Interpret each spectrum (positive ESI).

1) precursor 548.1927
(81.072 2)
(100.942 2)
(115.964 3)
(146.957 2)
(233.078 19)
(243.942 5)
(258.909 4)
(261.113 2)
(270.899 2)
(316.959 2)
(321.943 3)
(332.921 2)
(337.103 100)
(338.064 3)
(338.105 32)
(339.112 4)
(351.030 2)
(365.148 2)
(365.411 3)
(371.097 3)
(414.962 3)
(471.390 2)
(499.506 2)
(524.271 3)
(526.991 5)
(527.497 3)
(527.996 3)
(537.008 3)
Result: Tentative composition C30H31N2O6S+. The selected precursor is its M+1 isotope peak. Estimated probability 0.62. Observed at 12.5 min.

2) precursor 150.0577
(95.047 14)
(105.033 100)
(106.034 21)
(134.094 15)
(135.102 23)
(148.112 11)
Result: Tentative composition C5H12NO2S+. Observed at 12.5 min.

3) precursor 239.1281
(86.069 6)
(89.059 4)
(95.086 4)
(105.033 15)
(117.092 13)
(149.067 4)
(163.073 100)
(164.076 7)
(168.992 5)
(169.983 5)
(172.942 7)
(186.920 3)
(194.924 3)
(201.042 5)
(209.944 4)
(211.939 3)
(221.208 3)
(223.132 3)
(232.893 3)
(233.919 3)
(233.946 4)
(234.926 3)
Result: Tentative composition C13H19O4+. A better scan would help confirm this. Much of the strong signal is not assigned to this ion. Observed at 12.2 min.

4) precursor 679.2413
(82.027 5)
(149.060 7)
(197.012 5) "C6H5N4O2S+"
(221.974 5)
(233.082 5)
(234.078 5)
(293.025 5)
(311.037 5)
(316.124 5)
(337.108 75)
(338.111 26)
(365.135 100)
(366.132 16)
(372.941 5)
(395.317 5)
(418.945 5)
(440.289 6)
(445.242 7)
(466.845 8)
(532.319 5)
(552.958 5)
(570.550 5)
(572.754 5)
(615.888 5)
(634.452 4)
(637.559 5)
(646.632 6)
(677.669 5)
Result: Ion C35H35N8O5S+, likely [M+H]+ of C35H34N8O5S; structure open. A better scan would help confirm this. Estimated probability 0.72. Observed at 12.5 min.
Candidates for C35H34N8O5S [M+H]+, with the chance of each: [C-]#[N+]C(=Cc1cc2c(s1)-c1ccc(N(C)CCOC(=O)NCc3ccc(COc4nc(N)nc5nc[nH]c45)cc3)cc1C2(C)C)C(=O)OC, p=0.21; COC(=O)C(C#N)=Cc1cc2c(s1)-c1ccc(N(C)CCOC(=O)NCc3ccc(COc4nc(N)nc5nc[nH]c45)cc3)cc1C2(C)C, p=0.09; not listed, p=0.70

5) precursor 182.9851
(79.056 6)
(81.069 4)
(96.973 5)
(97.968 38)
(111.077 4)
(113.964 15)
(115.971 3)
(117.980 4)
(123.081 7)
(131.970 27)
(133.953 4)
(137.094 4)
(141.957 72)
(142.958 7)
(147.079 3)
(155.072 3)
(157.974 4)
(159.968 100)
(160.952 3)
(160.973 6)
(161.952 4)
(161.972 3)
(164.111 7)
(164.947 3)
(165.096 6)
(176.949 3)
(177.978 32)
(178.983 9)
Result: Reads as inorganic or metal-containing ion. Estimated probability 0.80. Observed at 12.5 min.

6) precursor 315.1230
(105.035 11)
(106.038 2)
(149.033 3)
(149.060 100) "C9H9O2+"
(150.065 12)
(220.996 2)
Result: Likely Diethylene glycol dibenzoate, O=C(OCCOCCOC(=O)c1ccccc1)c1ccccc1 (C18H18O5, [M+H]+). A better scan would help confirm this. Estimated probability 0.83. Observed at 13.0 min.
Candidates for C18H18O5 [M+H]+, with the chance of each: Diethylene glycol dibenzoate, O=C(OCCOCCOC(=O)c1ccccc1)c1ccccc1, p=0.83; not listed, p=0.17

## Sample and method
Organism: Homo sapiens
Mass spectrometer: maXis
Material: feces
Project: Danone fermentation study
MassIVE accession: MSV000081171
